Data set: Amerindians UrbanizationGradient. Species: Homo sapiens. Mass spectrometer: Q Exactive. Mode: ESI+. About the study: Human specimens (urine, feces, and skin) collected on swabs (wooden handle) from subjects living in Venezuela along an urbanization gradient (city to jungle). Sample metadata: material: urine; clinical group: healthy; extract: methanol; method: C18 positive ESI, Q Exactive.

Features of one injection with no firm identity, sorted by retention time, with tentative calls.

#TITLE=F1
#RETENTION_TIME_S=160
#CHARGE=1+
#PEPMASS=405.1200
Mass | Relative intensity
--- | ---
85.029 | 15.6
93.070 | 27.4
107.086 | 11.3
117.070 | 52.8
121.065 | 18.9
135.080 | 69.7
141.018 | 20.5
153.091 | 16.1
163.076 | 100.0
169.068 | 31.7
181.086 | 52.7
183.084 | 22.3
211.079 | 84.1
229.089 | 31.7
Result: Mass differences fit C6H8O6 to 229.089. By mass alone: 117.070 C9H9+, 107.086 C8H11+, 93.070 C7H9+, 85.029 C4H5O2+. Formula candidates: C17H25O9S+ (score 0.43, explains 100%). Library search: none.

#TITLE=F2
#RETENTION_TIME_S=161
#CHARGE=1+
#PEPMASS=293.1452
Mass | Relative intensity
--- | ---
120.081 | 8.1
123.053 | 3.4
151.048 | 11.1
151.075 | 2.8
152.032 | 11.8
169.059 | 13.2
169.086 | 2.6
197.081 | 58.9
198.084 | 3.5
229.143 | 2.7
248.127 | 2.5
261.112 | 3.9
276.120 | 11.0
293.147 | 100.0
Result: Tentative composition C13H22N2NaO4+.
Fragment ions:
- m/z 120.081 C8H10N+ (loss of C5H12NNaO4)
- m/z 123.053 C4H8N2NaO+ (loss of C9H14O3)
- m/z 151.048 C5H8N2NaO2+ (loss of C8H14O2)
- m/z 151.075 C9H11O2+ (loss of C4H11N2NaO2)
- m/z 152.032 C5H7NNaO3+ (loss of C8H15NO)
- m/z 169.059 C5H10N2NaO3+ (loss of C8H12O)
- m/z 169.086 C9H13O3+ (loss of C4H9N2NaO)
- m/z 197.081 C10H13O4+ (loss of C3H9N2Na)
- m/z 229.143 C12H21O4+ (loss of CHN2Na)
- m/z 248.127 C12H19NNaO3+ (loss of CH3NO)
- m/z 276.120 C13H19NNaO4+ (loss of NH3)
- m/z 293.147 precursor

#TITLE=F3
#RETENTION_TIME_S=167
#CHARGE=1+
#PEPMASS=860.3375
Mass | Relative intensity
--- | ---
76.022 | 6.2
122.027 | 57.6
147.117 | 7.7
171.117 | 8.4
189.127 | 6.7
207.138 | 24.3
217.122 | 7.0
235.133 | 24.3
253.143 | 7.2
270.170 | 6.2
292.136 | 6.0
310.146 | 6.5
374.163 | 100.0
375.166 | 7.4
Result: By mass alone: 171.117 C13H15+, 147.117 C11H15+. No confident formula. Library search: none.

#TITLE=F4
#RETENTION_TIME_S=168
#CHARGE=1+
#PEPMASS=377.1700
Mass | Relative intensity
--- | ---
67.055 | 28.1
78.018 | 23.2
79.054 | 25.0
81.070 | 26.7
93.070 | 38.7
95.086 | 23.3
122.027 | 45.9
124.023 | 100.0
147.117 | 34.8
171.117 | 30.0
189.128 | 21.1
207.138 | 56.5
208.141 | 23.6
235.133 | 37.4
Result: By mass alone: 171.117 C13H15+, 147.117 C11H15+, 95.086 C7H11+, 93.070 C7H9+, 81.070 C6H9+, 79.054 C6H7+, 67.055 C5H7+. No confident formula. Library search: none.

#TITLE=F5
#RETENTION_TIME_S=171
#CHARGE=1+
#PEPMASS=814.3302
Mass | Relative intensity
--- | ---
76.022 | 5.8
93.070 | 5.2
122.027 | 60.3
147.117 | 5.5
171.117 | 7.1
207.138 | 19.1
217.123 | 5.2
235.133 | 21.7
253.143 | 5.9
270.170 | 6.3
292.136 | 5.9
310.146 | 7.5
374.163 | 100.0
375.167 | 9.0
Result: By mass alone: 171.117 C13H15+, 147.117 C11H15+, 93.070 C7H9+. No confident formula. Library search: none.

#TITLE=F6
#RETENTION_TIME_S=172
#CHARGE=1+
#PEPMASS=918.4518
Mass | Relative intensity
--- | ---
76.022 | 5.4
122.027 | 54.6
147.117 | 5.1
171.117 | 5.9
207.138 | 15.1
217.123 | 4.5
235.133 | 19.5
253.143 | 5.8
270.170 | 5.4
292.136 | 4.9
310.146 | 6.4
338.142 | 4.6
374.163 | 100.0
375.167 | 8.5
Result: By mass alone: 171.117 C13H15+, 147.117 C11H15+. No confident formula. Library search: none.

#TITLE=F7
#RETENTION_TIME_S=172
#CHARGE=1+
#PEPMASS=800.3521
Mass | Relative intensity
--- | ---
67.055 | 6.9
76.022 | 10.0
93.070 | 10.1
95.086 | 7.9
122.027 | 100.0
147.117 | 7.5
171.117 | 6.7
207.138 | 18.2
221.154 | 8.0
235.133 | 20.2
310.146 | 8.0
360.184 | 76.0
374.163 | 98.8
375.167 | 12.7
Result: By mass alone: 171.117 C13H15+, 147.117 C11H15+, 95.086 C7H11+, 93.070 C7H9+, 67.055 C5H7+. No confident formula. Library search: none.

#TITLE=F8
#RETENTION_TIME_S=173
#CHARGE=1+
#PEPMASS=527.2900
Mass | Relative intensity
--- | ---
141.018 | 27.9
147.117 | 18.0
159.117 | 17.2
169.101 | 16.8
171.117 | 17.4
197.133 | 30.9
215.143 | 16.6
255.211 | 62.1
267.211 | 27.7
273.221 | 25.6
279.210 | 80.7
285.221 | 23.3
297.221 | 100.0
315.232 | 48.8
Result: By mass alone: 171.117 C13H15+, 169.101 C13H13+, 159.117 C12H15+, 147.117 C11H15+. Formula candidates: C33H39N2O4+ (score 0.15, explains 100%). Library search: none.

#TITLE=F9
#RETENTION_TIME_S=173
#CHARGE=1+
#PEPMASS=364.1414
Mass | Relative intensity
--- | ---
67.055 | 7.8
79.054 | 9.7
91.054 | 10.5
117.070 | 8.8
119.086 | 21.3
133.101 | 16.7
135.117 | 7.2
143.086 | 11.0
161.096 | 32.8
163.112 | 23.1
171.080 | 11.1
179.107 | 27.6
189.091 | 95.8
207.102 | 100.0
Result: By mass alone: 143.086 C11H11+, 135.117 C10H15+, 133.101 C10H13+, 119.086 C9H11+, 117.070 C9H9+, 91.054 C7H7+, 79.054 C6H7+, 67.055 C5H7+. Formula candidates: C15H26NO7S+ (score 0.24, explains 94%); C17H23N3O4P+ (score 0.09, explains 97%). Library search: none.

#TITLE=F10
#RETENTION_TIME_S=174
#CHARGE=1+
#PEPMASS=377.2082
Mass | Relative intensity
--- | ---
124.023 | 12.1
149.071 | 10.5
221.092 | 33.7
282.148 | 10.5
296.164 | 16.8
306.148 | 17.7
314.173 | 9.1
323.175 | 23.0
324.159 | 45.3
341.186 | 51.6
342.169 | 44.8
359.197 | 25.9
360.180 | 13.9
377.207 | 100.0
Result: Tentative composition C20H29N2O5+.
Fragment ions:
- m/z 149.071 C8H9N2O+
- m/z 221.092 C11H13N2O3+ (loss of C9H16O2)
- m/z 282.148 C18H20NO2+ (loss of C2H9NO3)
- m/z 296.164 C19H22NO2+ (loss of CH7NO3)
- m/z 306.148 C20H20NO2+ (loss of H9NO3)
- m/z 314.173 C19H24NO3+ (loss of CH5NO2)
- m/z 323.175 C20H23N2O2+ (loss of 3 H2O)
- m/z 324.159 C20H22NO3+ (loss of 2 H2O + NH3)
- m/z 341.186 C20H25N2O3+ (loss of 2 H2O)
- m/z 342.169 C20H24NO4+ (loss of H2O + NH3)
- m/z 359.197 C20H27N2O4+ (loss of H2O)
- m/z 360.180 C20H26NO5+ (loss of NH3)
- m/z 377.207 precursor

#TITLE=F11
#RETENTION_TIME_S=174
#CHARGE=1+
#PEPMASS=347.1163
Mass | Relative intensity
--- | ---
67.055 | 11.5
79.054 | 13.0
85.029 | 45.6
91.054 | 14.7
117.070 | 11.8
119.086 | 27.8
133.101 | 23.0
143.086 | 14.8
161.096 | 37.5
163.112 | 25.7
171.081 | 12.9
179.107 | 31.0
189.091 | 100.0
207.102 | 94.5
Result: By mass alone: 143.086 C11H11+, 133.101 C10H13+, 119.086 C9H11+, 117.070 C9H9+, 91.054 C7H7+, 85.029 C4H5O2+, 79.054 C6H7+, 67.055 C5H7+. Formula candidates: C15H23O7S+ (score 0.31, explains 94%). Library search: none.

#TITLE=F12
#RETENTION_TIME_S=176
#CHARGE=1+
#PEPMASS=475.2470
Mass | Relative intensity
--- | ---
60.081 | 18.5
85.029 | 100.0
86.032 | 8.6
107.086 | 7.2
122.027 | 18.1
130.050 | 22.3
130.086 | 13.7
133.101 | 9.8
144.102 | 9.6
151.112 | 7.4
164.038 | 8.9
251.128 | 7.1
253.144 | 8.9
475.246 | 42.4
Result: Ion C22H39N2O7S+, likely [M+H]+ of C22H38N2O7S; structure open. This scan alone may not settle the call.
Chance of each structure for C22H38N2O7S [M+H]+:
- CCCCCC=CC(CC(=O)OC(CC(=O)[O-])C[N+](C)(C)C)SCC(NC(C)=O)C(=O)O (in silico): 0.08
- CCCCCC=CC(CC(=O)OC(CCC(=O)[O-])[N+](C)(C)C)SCC(NC(C)=O)C(=O)O (in silico): 0.04
- other: 0.88
Fragment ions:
- m/z 60.081 C3H10N+
- m/z 85.029 C4H5O2+
- m/z 107.086 C8H11+
- m/z 122.027 C3H8NO2S+
- m/z 130.050 C5H8NO3+
- m/z 130.086 C6H12NO2+
- m/z 133.101 C10H13+
- m/z 144.102 C7H14NO2+
- m/z 151.112 C10H15O+
- m/z 164.038 C5H10NO3S+
- m/z 251.128 C14H19O4+
- m/z 253.144 C14H21O4+
- m/z 475.246 precursor

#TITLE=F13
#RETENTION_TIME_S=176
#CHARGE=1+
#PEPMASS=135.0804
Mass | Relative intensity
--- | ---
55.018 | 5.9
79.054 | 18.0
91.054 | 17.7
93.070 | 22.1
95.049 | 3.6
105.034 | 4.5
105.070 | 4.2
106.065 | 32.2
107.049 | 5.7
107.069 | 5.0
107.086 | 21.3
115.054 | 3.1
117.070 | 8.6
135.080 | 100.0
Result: The ion is C9H11O+.
Fragment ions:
- m/z 55.018 C3H3O+ (loss of C6H8)
- m/z 79.054 C6H7+ (loss of C3H4O)
- m/z 91.054 C7H7+ (loss of C2H4O)
- m/z 93.070 C7H9+ (loss of C2H2O)
- m/z 95.049 C6H7O+ (loss of C3H4)
- m/z 105.034 C7H5O+ (loss of C2H6)
- m/z 105.070 C8H9+ (loss of CH2O)
- m/z 107.049 C7H7O+ (loss of C2H4)
- m/z 107.086 C8H11+ (loss of CO)
- m/z 117.070 C9H9+ (loss of H2O)
- m/z 135.080 precursor

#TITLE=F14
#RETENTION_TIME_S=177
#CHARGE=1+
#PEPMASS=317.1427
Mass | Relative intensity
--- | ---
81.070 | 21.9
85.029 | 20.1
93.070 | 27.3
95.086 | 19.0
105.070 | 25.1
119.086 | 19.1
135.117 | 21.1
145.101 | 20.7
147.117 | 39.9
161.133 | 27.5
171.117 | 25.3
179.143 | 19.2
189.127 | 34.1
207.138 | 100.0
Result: Formula candidates: C15H25O5S+ (score 0.63, explains 100%); C17H22N2O2P+ (score 0.08, explains 100%). Assuming C15H25O5S+: fragments: 207.138 C13H19O2+, 189.127 C13H17O+, 179.143 C12H19O+, 171.117 C13H15+, 161.133 C12H17+, 147.117 C11H15+, 145.101 C11H13+, 135.117 C10H15+, 119.086 C9H11+, 105.070 C8H9+, 95.086 C7H11+, 93.070 C7H9+, 85.029 C4H5O2+, 81.070 C6H9+. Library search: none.

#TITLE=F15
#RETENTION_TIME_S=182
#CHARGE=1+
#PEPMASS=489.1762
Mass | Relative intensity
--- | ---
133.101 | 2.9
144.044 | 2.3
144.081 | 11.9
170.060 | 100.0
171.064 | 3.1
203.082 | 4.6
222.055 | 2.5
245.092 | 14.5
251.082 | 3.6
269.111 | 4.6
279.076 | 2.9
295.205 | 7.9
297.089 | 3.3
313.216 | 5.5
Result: Tentative composition C26H25N4O6+. Class: Carboxylic acids and derivatives.
Fragment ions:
- m/z 144.081 C10H10N+
- m/z 170.060 C11H8NO+
- m/z 203.082 C11H11N2O2+
- m/z 245.092 C13H13N2O3+

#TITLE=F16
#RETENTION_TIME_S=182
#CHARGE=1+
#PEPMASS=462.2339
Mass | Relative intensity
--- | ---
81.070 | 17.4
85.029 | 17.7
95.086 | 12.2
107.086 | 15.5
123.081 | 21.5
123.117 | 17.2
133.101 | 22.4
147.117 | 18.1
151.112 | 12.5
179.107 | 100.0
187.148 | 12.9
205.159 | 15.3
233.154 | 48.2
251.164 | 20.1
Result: Tentative composition C21H36NO10+. This ion alone may not settle the call.
Fragment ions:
- m/z 81.070 C6H9+
- m/z 85.029 C4H5O2+
- m/z 95.086 C7H11+
- m/z 107.086 C8H11+
- m/z 123.081 C8H11O+
- m/z 123.117 C9H15+
- m/z 133.101 C10H13+
- m/z 147.117 C11H15+
- m/z 151.112 C10H15O+
- m/z 179.107 C11H15O2+
- m/z 187.148 C14H19+
- m/z 205.159 C14H21O+
- m/z 233.154 C15H21O2+
- m/z 251.164 C15H23O3+

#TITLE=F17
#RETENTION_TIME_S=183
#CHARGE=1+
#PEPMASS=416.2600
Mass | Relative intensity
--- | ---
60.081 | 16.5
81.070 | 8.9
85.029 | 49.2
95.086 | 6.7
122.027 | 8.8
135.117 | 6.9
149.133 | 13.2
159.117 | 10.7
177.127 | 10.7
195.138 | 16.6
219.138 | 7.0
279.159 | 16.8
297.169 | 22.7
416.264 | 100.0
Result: By mass alone: 159.117 C12H15+, 149.133 C11H17+, 135.117 C10H15+, 95.086 C7H11+, 85.029 C4H5O2+, 81.070 C6H9+, 60.081 C3H10N+. Often a marker: 85.029 (the acylcarnitine marker); isomers are possible. No confident formula. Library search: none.

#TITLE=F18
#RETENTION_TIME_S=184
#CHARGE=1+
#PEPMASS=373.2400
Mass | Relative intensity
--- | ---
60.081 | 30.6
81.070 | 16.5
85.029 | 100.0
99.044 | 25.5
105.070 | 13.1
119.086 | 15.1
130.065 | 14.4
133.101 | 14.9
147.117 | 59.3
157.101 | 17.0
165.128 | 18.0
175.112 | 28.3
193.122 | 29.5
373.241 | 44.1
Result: By mass alone: 157.101 C12H13+, 147.117 C11H15+, 133.101 C10H13+, 130.065 C9H8N+, 119.086 C9H11+, 105.070 C8H9+, 85.029 C4H5O2+, 81.070 C6H9+, 60.081 C3H10N+. Often a marker: 85.029 (the acylcarnitine marker); isomers are possible. No confident formula. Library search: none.

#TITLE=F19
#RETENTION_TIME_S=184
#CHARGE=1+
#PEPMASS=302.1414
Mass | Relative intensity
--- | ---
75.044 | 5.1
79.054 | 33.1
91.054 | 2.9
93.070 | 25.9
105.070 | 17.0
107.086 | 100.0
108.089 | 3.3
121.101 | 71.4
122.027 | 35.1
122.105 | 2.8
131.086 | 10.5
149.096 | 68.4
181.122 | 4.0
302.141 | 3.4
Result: Formula candidates: C14H24NO4S+ (score 0.76, explains 93%). Top candidate: [M+H]+ of C14H23NO4S. Assuming C14H24NO4S+: peaks explained: 181.122 C11H17O2+, 149.096 C10H13O+, 131.086 C10H11+, 122.027 C3H8NO2S+, 121.101 C9H13+, 107.086 C8H11+, 105.070 C8H9+, 93.070 C7H9+, 79.054 C6H7+, 75.044 C3H7O2+. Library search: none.

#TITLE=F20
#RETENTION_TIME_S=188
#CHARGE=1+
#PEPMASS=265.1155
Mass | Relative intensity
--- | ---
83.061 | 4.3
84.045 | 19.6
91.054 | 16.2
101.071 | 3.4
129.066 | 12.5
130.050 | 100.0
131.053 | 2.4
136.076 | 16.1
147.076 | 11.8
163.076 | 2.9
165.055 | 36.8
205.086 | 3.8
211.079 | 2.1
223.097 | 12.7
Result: By mass alone: 147.076 C5H11N2O3+, 130.050 C5H8NO3+, 129.066 C5H9N2O2+, 91.054 C7H7+, 84.045 C4H6NO+. Often a marker: 91.054 (benzyl or tropylium), 84.045 (glutamate or glutamine fragment); isomers are possible. Formula candidates: C11H18N2NaO4+ (score 0.12, explains 81%). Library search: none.

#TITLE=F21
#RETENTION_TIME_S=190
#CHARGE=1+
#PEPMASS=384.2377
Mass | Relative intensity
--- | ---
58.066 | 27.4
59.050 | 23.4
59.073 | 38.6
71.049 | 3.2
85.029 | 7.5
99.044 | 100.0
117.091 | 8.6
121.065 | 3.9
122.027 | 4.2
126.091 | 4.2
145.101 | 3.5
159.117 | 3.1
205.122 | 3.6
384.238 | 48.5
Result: Tentative composition C20H34NO6+.
Fragment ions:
- m/z 58.066 C3H8N+
- m/z 59.050 C3H7O+
- m/z 85.029 C4H5O2+
- m/z 99.044 C5H7O2+
- m/z 117.091 C6H13O2+
- m/z 126.091 C7H12NO+
- m/z 384.238 precursor

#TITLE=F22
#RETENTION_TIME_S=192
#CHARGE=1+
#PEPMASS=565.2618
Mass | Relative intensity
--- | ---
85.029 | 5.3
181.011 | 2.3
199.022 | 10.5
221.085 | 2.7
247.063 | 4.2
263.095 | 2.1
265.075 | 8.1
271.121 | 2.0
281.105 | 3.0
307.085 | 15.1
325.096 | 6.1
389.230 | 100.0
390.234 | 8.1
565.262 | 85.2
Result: Ion C27H42NaO11+, likely [M+Na]+ of C27H42O11; structure open. This scan alone may not settle the call.
Chance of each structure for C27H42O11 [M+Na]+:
- Cortolone-3-glucuronide, CC12CC(OC3OC(C(=O)O)C(O)C(O)C3O)CCC1CCC1C2C(=O)CC2(C)C1CCC2(O)C(O)CO: 0.19
- CC12CCC(O)CC1CCC1C2C(O)CC2(C)C1CCC2(O)C(=O)COC1OC(C(=O)O)C(O)C(O)C1O: 0.08
- CC12CCC(OC3OC(C(=O)O)C(O)C(O)C3O)CC1CCC1C2C(=O)CC2(C)C1CCC2(O)C(O)CO: 0.03
- other: 0.70
Fragment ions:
- m/z 85.029 C4H5O2+
- m/z 199.022 C6H8NaO6+
- m/z 389.230 C21H34NaO5+ (loss of C6H8O6)
- m/z 565.262 precursor

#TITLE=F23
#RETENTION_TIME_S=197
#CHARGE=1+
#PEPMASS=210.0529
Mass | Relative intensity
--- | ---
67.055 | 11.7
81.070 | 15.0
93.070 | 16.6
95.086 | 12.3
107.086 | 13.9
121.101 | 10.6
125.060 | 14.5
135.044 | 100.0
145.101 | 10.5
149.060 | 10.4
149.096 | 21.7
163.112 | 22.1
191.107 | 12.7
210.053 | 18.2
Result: The ion is C11H9NNaO2+. This ion alone may not settle the call.

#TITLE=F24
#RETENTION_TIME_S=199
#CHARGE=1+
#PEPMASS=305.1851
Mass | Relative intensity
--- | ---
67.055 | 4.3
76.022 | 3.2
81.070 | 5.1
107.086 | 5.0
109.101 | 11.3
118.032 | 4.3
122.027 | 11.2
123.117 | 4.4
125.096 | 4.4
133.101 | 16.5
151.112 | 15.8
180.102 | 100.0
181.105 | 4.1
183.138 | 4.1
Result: Tentative composition C17H25N2O3+. This scan alone may not settle the call.
Fragment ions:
- m/z 67.055 C5H7+
- m/z 81.070 C6H9+
- m/z 107.086 C8H11+ (loss of C9H14N2O3)
- m/z 109.101 C8H13+ (loss of C9H12N2O3)
- m/z 123.117 C9H15+ (loss of C8H10N2O3)
- m/z 125.096 C8H13O+ (loss of C9H12N2O2)
- m/z 133.101 C10H13+ (loss of C7H12N2O3)
- m/z 151.112 C10H15O+ (loss of C7H10N2O2)
- m/z 180.102 C10H14NO2+ (loss of C7H11NO)
- m/z 183.138 C11H19O2+ (loss of C6H6N2O)

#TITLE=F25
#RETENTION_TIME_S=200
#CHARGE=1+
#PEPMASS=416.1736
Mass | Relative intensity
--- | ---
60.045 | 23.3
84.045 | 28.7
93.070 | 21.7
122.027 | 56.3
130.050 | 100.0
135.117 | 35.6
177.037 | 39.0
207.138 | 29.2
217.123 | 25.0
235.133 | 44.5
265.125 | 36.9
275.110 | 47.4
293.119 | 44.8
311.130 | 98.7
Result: Tentative composition C19H30NO7S+. Class: Carboxylic acids and derivatives.
Fragment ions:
- m/z 60.045 C2H6NO+
- m/z 84.045 C4H6NO+
- m/z 93.070 C7H9+
- m/z 122.027 C3H8NO2S+
- m/z 130.050 C5H8NO3+
- m/z 135.117 C10H15+
- m/z 177.037 C10H9OS+
- m/z 207.138 C13H19O2+
- m/z 217.123 C14H17O2+ (loss of C5H13NO5S)
- m/z 235.133 C14H19O3+ (loss of C5H11NO4S)
- m/z 265.125 C15H21O2S+ (loss of C4H9NO5)
- m/z 275.110 C16H19O2S+ (loss of C3H11NO5)
- m/z 293.119 C16H21O3S+ (loss of C3H9NO4)
- m/z 311.130 C16H23O4S+ (loss of C3H7NO3)

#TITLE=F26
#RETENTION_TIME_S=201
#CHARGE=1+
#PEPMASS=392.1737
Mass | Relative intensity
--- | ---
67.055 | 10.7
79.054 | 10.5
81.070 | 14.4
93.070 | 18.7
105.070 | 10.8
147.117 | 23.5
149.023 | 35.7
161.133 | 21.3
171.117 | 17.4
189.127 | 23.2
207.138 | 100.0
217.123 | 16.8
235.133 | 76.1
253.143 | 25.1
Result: By mass alone: 171.117 C13H15+, 161.133 C12H17+, 147.117 C11H15+, 105.070 C8H9+, 93.070 C7H9+, 81.070 C6H9+, 79.054 C6H7+, 67.055 C5H7+. Formula candidates: C17H30NO7S+ (score 0.39, explains 97%). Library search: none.

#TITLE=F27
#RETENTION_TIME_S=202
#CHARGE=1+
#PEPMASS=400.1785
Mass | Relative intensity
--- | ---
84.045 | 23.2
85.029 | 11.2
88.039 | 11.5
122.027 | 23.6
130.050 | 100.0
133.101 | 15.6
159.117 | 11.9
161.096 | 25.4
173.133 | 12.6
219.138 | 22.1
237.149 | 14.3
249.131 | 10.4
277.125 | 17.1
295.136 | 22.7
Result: Formula candidates: C19H30NO6S+ (score 0.78, explains 100%). Assuming C19H30NO6S+: peaks explained: 295.136 C16H23O3S+, 277.125 C16H21O2S+, 249.131 C15H21OS+, 237.149 C14H21O3+, 219.138 C14H19O2+, 173.133 C13H17+, 161.096 C11H13O+, 159.117 C12H15+, 133.101 C10H13+, 130.050 C5H8NO3+, 122.027 C3H8NO2S+, 88.039 C3H6NO2+, 85.029 C4H5O2+, 84.045 C4H6NO+. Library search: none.

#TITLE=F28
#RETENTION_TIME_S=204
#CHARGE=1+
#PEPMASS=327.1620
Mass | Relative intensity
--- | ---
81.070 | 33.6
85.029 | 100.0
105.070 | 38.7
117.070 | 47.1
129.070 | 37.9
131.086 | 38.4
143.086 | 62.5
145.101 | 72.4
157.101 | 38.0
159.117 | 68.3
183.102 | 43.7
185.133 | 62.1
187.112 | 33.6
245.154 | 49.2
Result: Tentative composition C17H27O4S+. This ion alone may not settle the call.
Fragment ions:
- m/z 81.070 C6H9+
- m/z 85.029 C4H5O2+
- m/z 105.070 C8H9+
- m/z 117.070 C9H9+
- m/z 129.070 C10H9+ (loss of C7H18O4S)
- m/z 131.086 C10H11+ (loss of C7H16O4S)
- m/z 143.086 C11H11+ (loss of C6H16O4S)
- m/z 145.101 C11H13+ (loss of C6H14O4S)
- m/z 157.101 C12H13+ (loss of C5H14O4S)
- m/z 159.117 C12H15+ (loss of C5H12O4S)
- m/z 183.102 C10H15O3+ (loss of C7H12OS)
- m/z 185.133 C14H17+ (loss of C3H10O4S)
- m/z 187.112 C13H15O+ (loss of C4H12O3S)
- m/z 245.154 C16H21O2+ (loss of CH6O2S)

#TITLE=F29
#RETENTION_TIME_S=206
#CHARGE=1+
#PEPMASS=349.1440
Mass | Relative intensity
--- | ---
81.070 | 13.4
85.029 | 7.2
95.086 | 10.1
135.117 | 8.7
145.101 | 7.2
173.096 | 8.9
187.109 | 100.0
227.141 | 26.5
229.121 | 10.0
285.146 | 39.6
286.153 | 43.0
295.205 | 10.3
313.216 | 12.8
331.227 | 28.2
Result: By mass alone: 145.101 C11H13+, 135.117 C10H15+, 95.086 C7H11+, 85.029 C4H5O2+, 81.070 C6H9+. No confident formula. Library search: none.
